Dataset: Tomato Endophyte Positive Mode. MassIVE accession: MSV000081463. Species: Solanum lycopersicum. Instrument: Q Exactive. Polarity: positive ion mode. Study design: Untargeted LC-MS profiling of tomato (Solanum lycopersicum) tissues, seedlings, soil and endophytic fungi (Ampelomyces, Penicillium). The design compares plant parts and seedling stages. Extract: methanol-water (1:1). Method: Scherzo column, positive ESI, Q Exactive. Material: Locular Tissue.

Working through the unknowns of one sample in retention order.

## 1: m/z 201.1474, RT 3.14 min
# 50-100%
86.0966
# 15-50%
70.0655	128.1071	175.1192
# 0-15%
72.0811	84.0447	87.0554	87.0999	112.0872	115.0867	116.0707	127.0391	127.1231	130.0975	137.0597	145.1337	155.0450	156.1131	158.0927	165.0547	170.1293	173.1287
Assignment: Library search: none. Formula: undetermined. Fragments with one fitting formula: 173.1287 C8H17N2O2+, 158.0927 C6H12N3O2+, 128.1071 C7H14NO+.

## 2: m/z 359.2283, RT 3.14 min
# 50-100%
86.0966 [C5H12N+]	130.0501 [C5H8NO3+]	147.0766 [C5H11N2O3+]
# 15-50%
70.0655 [C4H8N+]	72.0811 [C4H10N+]	84.0446 [C4H6NO+]	185.1651 [C10H21N2O+]
# 0-15%
84.0810 [C5H10N+]	101.0711 [C4H9N2O+]	112.0871 [C5H10N3+]	129.1025	130.0866 [C6H12NO2+]	147.1129 [C6H15N2O2+]	183.1495	213.1602 [C11H21N2O2+]	225.1716 [C11H21N4O+]	246.1450 [C10H20N3O4+]	261.1264	342.2130
Assignment: [M+H]+ of C16H30N4O5; a weak lead is Leu-Val-Gln, CC(C)CC(N)C(=O)NC(C(=O)NC(CCC(N)=O)C(=O)O)C(C)C or something close to it. Class: Polypeptides. Confidence 0.51.

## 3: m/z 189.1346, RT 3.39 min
# 50-100%
86.0966 [C5H12N+]	101.0057
# 15-50%
70.0655 [C4H8N+]	130.0864 [C6H12NO2+ (CH5N3 lost)]	132.1020 [C6H14NO2+ (CH3N3 lost)]	143.1180	172.0793
# 0-15%
72.0811 [C4H10N+]	73.0110	89.1074 [C4H13N2+]	98.0601	112.0871	115.0867	172.1081 [C7H14N3O2+ (NH3 lost)]	189.1352 [precursor]
Assignment: C7H17N4O2+; most likely C7H16N4O2 as [M+H]+. No structure assigned. Confidence 0.83.

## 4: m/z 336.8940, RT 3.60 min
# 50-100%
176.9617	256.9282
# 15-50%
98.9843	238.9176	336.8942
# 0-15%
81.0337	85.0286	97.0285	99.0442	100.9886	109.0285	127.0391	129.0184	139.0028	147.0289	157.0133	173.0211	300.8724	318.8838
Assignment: Likely inorganic or metal-containing ion. Confidence 0.80.

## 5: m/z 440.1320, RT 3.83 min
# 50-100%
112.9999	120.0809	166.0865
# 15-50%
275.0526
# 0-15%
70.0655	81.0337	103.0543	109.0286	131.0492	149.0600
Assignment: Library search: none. Formula candidates: C21H23NNaO8+ 0.70. If right, neutral C21H23NO8, [M+Na]+. Under C21H23NNaO8+: fragments: 275.0526 C12H12NaO6+, 166.0865 C9H12NO2+, 120.0809 C8H10N+.

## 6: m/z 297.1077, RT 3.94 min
# 50-100%
136.0759 [C8H10NO+]	165.0549 [C9H9O3+]	182.0814 [C9H12NO3+]
# 15-50%
85.0398 [C3H5N2O+]	88.0394 [C3H6NO2+]	107.0492 [C7H7O+]	119.0493 [C8H7O+]	120.0809 [C8H10N+]	123.0442 [C7H7O2+]	203.0527	216.0659 [C12H10NO3+ (CH7NO3 lost)]	237.0874 [C11H13N2O4+ (C2H4O2 lost)]	251.1028 [C12H15N2O4+ (CH2O2 lost)]	262.0710 [C13H12NO5+ (H2O + NH3 lost)]
# 0-15%
91.0544 [C7H7+]	121.0842	134.9819	146.0603 [C9H8NO+]	147.0441 [C9H7O2+]	191.0816 [C10H11N2O2+]	198.0551 [C12H8NO2+ (CH9NO4 lost)]	233.0924 [C12H13N2O3+ (CH2O2 + H2O lost)]
Assignment: Likely Aspartyltyrosine, NC(CC(=O)O)C(=O)NC(Cc1ccc(O)cc1)C(=O)O or a close isomer (C13H16N2O6, [M+H]+). Confidence 0.73.
Possible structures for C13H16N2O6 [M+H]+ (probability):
Aspartyltyrosine, NC(CC(=O)O)C(=O)NC(Cc1ccc(O)cc1)C(=O)O: 73%
NC(CC(=O)NC(Cc1ccc(O)cc1)C(=O)O)C(=O)O: 4%
none of these: 23%

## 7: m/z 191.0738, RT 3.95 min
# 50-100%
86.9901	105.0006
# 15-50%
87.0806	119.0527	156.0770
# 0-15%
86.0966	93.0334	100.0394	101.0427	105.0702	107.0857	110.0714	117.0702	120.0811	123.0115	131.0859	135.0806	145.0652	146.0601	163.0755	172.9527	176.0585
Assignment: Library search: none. Formula: undetermined. Fragments with one fitting formula: 87.0806 C5H11O+.

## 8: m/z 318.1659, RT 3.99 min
# 50-100%
86.0966 [C5H12N+]	143.1181 [C7H15N2O+]
# 15-50%
72.0811 [C4H10N+]	148.0606 [C5H10NO4+]	185.1650 [C10H21N2O+]
# 0-15%
70.0655	84.0446 [C4H6NO+]	102.0551 [C4H8NO2+]	130.0500 [C5H8NO3+]	171.1129 [C8H15N2O2+]	213.1601 [C11H21N2O2+]
Assignment: [M+H]+ of C13H23N3O6; a weak lead is Leu-Gly-Glu, CC(C)CC(N)C(=O)NCC(=O)NC(CCC(=O)O)C(=O)O or something close to it. Class: Polypeptides. Confidence 0.51.

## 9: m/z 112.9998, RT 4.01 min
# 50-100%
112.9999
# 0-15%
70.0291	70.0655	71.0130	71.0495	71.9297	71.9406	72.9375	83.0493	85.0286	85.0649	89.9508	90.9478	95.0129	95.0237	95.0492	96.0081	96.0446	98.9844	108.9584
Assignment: CH6O4P+; most likely CH5O4P as [M+H]+. No structure assigned.

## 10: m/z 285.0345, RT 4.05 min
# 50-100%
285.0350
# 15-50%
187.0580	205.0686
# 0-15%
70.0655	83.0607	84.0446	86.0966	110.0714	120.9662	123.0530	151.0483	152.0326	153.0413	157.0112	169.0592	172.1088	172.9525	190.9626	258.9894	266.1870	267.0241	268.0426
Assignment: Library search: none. Formula: undetermined. Neutral losses: H2O to 267.0241, HPO3 to 205.0686, H3PO4 to 187.0580. Fragments with one fitting formula: 84.0446 C4H6NO+, 83.0607 C4H7N2+, 70.0655 C4H8N+.

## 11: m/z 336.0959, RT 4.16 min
# 50-100%
93.0547 [C3H9O3+]
# 15-50%
75.0444 [C3H7O2+]	109.0286 [C6H5O2+]	127.0391 [C6H7O3+]	191.0011 [C6H7O5S+]	209.0116 [C6H9O6S+]
# 0-15%
73.0288	81.0338 [C5H5O+]	84.0445	85.0287 [C4H5O2+]	97.0285 [C5H5O2+]	99.0442 [C5H7O2+]	104.0529	110.0363 [C6H6O2+•]	110.0813	124.0395	226.0381	227.0221	265.0378 [C9H13O7S+ (H9NO3 lost)]	319.0678
Assignment: [M+NH4]+ of C9H18O10S; a weak lead is O=S(=O)(O)CC1OC(OCC(O)CO)C(O)C(O)C1O or something close to it. Class: Glycerolipids. Confidence 0.68.
Possible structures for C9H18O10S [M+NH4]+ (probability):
O=S(=O)(O)CC1OC(OCC(O)CO)C(O)C(O)C1O: 68%
O=S(=O)(O)CC1OC(OC(CO)CO)C(O)C(O)C1O: 9%
none of these: 23%

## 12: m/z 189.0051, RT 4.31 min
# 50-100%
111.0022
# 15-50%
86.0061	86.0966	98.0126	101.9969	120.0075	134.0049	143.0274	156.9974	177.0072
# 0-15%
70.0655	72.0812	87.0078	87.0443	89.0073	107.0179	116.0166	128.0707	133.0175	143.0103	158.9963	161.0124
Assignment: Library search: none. Formula: undetermined.

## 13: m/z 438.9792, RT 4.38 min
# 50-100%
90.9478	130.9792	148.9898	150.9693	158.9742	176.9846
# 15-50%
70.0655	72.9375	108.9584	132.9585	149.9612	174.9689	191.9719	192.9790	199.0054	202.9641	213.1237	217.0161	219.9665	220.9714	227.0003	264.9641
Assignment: Likely inorganic or metal-containing ion. Confidence 0.80.

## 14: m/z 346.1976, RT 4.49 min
# 50-100%
86.0966 [C5H12N+]	185.1650 [C10H21N2O+]
# 15-50%
72.0811 [C4H10N+]	213.1600 [C11H21N2O2+]
# 0-15%
83.0493 [C5H7O+]	84.0445	84.0809	129.1022	148.0395	166.0500 [C8H8NO3+]	184.0606 [C8H10NO4+]	184.0968	204.0690	233.1133 [C9H17N2O5+]	247.1284
Assignment: C15H28N3O6+; most likely C15H27N3O6 as [M+H]+. No structure assigned. Confidence 0.96.
Possible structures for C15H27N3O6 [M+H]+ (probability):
Leu-Val-Asp, CC(C)CC(N)C(=O)NC(C(=O)NC(CC(=O)O)C(=O)O)C(C)C: 30%
Ile-Val-Asp, CCC(C)C(N)C(=O)NC(C(=O)NC(CC(=O)O)C(=O)O)C(C)C: 10%
none of these: 60%

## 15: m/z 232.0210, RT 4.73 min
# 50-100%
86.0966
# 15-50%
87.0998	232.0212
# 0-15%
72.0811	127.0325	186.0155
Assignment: Composition C7H10N3O2S2+; not identified further. This scan alone may not settle the call. Some main peaks are unassigned, so the spectrum may be mixed.

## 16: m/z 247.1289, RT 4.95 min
# 50-100%
86.0966 [C5H12N+]	104.0530	116.0708 [C5H10NO2+]
# 15-50%
70.0655 [C4H8N+]	88.0395 [C3H6NO2+]	98.9843	132.1021 [C6H14NO2+]	141.1024 [C7H13N2O+]	166.0865 [C9H12NO2+ (CH7NO3 lost)]	201.1236 [C9H17N2O3+ (CH2O2 lost)]	212.0920 [C10H14NO4+ (H2O + NH3 lost)]
# 0-15%
110.0239 [C5H4NO2+]	113.1075 [C6H13N2+]	156.1023 [C8H14NO2+ (C2H5NO3 lost)]	160.0758	173.0213	183.1131 [C9H15N2O2+ (CH2O2 + H2O lost)]	184.0971 [C9H14NO3+ (CH5NO2 lost)]	187.1080 [C8H15N2O3+ (C2H4O2 lost)]	199.1080 [C9H15N2O3+ (CH4O2 lost)]	229.1185 [C10H17N2O4+ (H2O lost)]	247.1308 [precursor]
Assignment: [M+H]+ of C10H18N2O5; a weak lead is Asp-Ile, CCC(C)C(NC(=O)C(N)CC(=O)O)C(=O)O or something close to it. Confidence 0.61.
Possible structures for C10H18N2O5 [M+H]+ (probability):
Asp-Ile, CCC(C)C(NC(=O)C(N)CC(=O)O)C(=O)O: 61%
aspartylleucine, CC(C)CC(NC(=O)C(N)CC(=O)O)C(=O)O: 11%
none of these: 28%

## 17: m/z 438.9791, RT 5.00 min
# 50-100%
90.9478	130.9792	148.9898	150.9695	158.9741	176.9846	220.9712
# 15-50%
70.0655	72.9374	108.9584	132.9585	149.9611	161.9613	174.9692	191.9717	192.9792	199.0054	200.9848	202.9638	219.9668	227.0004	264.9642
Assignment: Likely inorganic or metal-containing ion. Confidence 0.80.

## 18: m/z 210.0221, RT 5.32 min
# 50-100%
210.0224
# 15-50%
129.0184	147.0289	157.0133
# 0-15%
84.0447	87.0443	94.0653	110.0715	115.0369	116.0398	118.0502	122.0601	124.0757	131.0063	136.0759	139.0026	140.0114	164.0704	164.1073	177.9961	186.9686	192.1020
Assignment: Best ion formula, uncertain: C4H11NaO6P+. The selected precursor is its M+1 isotope peak.

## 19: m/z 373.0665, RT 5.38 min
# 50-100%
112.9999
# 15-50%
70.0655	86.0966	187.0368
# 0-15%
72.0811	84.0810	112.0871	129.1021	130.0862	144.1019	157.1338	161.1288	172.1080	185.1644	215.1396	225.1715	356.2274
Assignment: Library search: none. Formula: undetermined. Fragments with one fitting formula: 161.1288 C7H17N2O2+, 144.1019 C7H14NO2+, 86.0966 C5H12N+, 84.0810 C5H10N+, 72.0811 C4H10N+, 70.0655 C4H8N+.

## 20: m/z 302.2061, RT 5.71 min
# 50-100%
86.0966 [C5H12N+]	185.1651 [C10H21N2O+]
# 15-50%
70.0655 [C4H8N+]	72.0811 [C4H10N+]	213.1601 [C11H21N2O2+ (C3H7NO2 lost)]
# 0-15%
102.0914 [C5H12NO+]	112.0871	124.0396 [C6H6NO2+]	155.0429	189.1238	203.1392 [C9H19N2O3+ (C5H9NO lost)]	285.1924
Assignment: [M+H]+ of C14H27N3O4; a weak lead is Ile-Val-Ala, CCC(C)C(N)C(=O)NC(C(=O)NC(C)C(=O)O)C(C)C or something close to it. Class: Polypeptides. Confidence 0.51.
Possible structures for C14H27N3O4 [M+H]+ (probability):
Ile-Val-Ala, CCC(C)C(N)C(=O)NC(C(=O)NC(C)C(=O)O)C(C)C: 12%
Val-Ile-Ala, CCC(C)C(NC(=O)C(N)C(C)C)C(=O)NC(C)C(=O)O: 4%
Leu-Val-Ala, CC(C)CC(N)C(=O)NC(C(=O)NC(C)C(=O)O)C(C)C: 3%
none of these: 81%

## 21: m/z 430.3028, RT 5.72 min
# 50-100%
72.0811 [C4H10N+]	143.1181 [C7H15N2O+]	144.1021 [C7H14NO2+]	161.1287 [C7H17N2O2+]	260.1971 [C12H26N3O3+]	430.3041 [precursor]
# 15-50%
84.0810 [C5H10N+]	129.1024 [C6H13N2O+]	171.1131 [C8H15N2O2+]
# 0-15%
70.0655 [C4H8N+]	86.0966 [C5H12N+]	172.1086	228.1713	270.1818 [C13H24N3O3+]
Assignment: Best ion formula, uncertain: C20H40N5O5+. Confidence 0.85.

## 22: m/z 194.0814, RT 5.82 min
# 50-100%
105.0336 [C7H5O+ (C3H7NO2 lost)]	135.0442 [C8H7O2+ (C2H5NO lost)]	176.1072
# 15-50%
72.0811	106.0370	148.0758 [C9H10NO+ (CH2O2 lost)]	177.1107	194.0815 [precursor]
# 0-15%
73.0844	87.0442 [C4H7O2+]	95.0493 [C6H7O+ (C4H5NO2 lost)]	98.0601 [C5H8NO+ (C5H4O2 lost)]	106.0651 [C7H8N+ (C3H4O3 lost)]	107.0492 [C7H7O+ (C3H5NO2 lost)]	108.0444	120.0810	122.0602	134.0601 [C8H8NO+ (C2H4O2 lost)]	136.0757 [C8H10NO+ (C2H2O2 lost)]	152.0707 [C8H10NO2+ (C2H2O lost)]	166.0864 [C9H12NO2+ (CO lost)]	176.0716 [C10H10NO2+ (H2O lost)]
Assignment: C10H12NO3+; most likely C10H11NO3 as [M+H]+. No structure assigned. Confidence 0.76.
Possible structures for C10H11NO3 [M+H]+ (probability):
Betamipron, O=C(O)CCNC(=O)c1ccccc1: 17%
N-Benzoyl-DL-alanine, CC(NC(=O)c1ccccc1)C(=O)O: 6%
none of these: 77%
